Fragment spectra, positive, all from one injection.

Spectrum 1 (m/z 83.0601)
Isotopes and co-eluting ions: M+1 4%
Masse 42.0337 Int. 100 C2H4N+ loss of C2H3N
Masse 55.5354 Int. 2
Masse 57.9672 Int. 2
Masse 60.7472 Int. 2
Masse 66.7323 Int. 2
Masse 83.0603 Int. 19 precursor
Ion formula C4H7N2+; adduct and structure open. A better scan would help confirm this. (p = 0.98). Observed at 192 s. Collision energy 50.

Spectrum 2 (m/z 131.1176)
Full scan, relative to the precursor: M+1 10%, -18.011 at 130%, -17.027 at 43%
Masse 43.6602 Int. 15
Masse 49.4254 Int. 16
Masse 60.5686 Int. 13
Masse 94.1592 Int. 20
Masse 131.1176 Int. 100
Ion formula C6H15N2O+; adduct and structure open. A better scan would help confirm this. Observed at 193 s. Collision energy 50.

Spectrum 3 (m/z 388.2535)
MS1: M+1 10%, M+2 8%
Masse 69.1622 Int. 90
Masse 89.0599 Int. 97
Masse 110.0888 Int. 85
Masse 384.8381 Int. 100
Tentative composition C16H38NO9+. Some main peaks are unassigned, so the spectrum may be mixed. Observed at 193 s. Collision energy 50.

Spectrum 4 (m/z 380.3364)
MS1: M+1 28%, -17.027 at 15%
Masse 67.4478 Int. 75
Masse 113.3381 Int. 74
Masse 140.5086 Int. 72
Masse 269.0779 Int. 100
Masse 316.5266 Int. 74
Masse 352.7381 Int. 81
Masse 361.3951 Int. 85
Tentative composition C20H46NO5+. A better scan would help confirm this. Some main peaks are unassigned, so the spectrum may be mixed. Observed at 194 s. Collision energy 50.

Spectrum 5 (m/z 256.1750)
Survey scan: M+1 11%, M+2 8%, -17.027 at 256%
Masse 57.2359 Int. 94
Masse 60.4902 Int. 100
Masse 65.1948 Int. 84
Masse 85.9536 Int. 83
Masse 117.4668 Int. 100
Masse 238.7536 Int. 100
Ion formula C10H26NO6+; adduct and structure open. Another ion of the same compound would help confirm this. Some main peaks are unassigned, so the spectrum may be mixed. Observed at 193 s. Collision energy 50.

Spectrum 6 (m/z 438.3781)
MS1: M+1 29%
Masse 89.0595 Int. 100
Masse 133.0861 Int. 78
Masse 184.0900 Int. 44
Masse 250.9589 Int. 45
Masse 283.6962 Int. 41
Tentative composition C23H52NO6+. A better scan would help confirm this. (p = 0.69). Observed at 193 s. Collision energy 50.
Chance of each structure for C23H48O6 [M+NH4]+: 2-[2-[2-[2-(2-tridecoxyethoxy)ethoxy]ethoxy]ethoxy]ethanol, CCCCCCCCCCCCCOCCOCCOCCOCCOCCO, p=0.10 | none of these, p=0.90

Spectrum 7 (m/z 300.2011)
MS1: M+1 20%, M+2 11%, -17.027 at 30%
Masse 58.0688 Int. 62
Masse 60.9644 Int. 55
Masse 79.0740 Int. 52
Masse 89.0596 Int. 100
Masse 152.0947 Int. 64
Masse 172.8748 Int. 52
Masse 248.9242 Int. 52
Ion formula C12H30NO7+; adduct and structure open. A better scan would help confirm this. Some main peaks are unassigned, so the spectrum may be mixed. Observed at 194 s. Collision energy 50.

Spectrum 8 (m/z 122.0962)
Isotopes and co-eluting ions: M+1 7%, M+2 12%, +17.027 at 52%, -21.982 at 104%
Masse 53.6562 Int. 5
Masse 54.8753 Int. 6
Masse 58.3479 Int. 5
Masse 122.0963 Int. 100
Ion formula C8H12N+; adduct and structure open. A better scan would help confirm this. Observed at 194 s. Collision energy 50.

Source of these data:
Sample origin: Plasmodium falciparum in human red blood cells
Mass spectrometer: Thermo Orbitrap Exploris 240
This injection: health: infected; strain: PfD7-GFP; material: red blood cells; time: 8 h; treatment: vehicle (DMSO); chromatography: HILIC; Atlantis Premier BEH Z-HILIC (100 x 2.1mm, 1.7um)
Title: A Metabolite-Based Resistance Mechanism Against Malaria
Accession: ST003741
